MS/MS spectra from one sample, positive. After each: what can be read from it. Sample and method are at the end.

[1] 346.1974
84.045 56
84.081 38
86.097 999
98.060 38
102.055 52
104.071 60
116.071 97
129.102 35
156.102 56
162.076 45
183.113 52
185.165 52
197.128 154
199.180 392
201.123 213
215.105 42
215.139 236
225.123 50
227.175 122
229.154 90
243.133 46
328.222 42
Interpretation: Peaks explained: 215.139 C10H19N2O3+, 199.180 C11H23N2O+, 86.097 C5H12N+. Likely formula C15H27N3O6 ([M+H]+, ion C15H28N3O6+). Confidence 0.89. It comes off at 2.9 min.
Candidates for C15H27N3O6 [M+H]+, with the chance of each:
- Leu-Asp-Val, CC(C)CC(N)C(=O)NC(CC(=O)O)C(=O)NC(C(=O)O)C(C)C, p=0.16
- Ile-Asp-Val, CCC(C)C(N)C(=O)NC(CC(=O)O)C(=O)NC(C(=O)O)C(C)C, p=0.06
- Glu-Val-Val, CC(C)C(NC(=O)C(NC(=O)C(N)CCC(=O)O)C(C)C)C(=O)O, p=0.05
- Asp-Leu-Val, CC(C)CC(NC(=O)C(N)CC(=O)O)C(=O)NC(C(=O)O)C(C)C, p=0.04
- something else, p=0.69

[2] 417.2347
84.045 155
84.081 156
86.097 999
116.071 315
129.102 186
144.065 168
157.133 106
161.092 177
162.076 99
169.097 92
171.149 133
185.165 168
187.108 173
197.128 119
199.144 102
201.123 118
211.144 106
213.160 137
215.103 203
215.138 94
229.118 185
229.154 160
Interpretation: Assigned ions: 215.103 C9H15N2O4+, 116.071 C5H10NO2+, 86.097 C5H12N+. Best ion formula, uncertain: C18H33N4O7+. Confidence 0.59. It comes off at 2.9 min.

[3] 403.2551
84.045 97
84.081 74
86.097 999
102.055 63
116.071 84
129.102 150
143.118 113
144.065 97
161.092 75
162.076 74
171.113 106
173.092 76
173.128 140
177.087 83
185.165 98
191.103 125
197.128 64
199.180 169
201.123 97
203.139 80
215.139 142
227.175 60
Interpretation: Likely formula C18H34N4O6 ([M+H]+, ion C18H35N4O6+). Confidence 0.79. It comes off at 2.8 min.

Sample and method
Source given for the study: environmental samples
Instrument: Q Exactive
Material: seawater dissolved organic matter
Extract: PPL solid-phase extraction
Title: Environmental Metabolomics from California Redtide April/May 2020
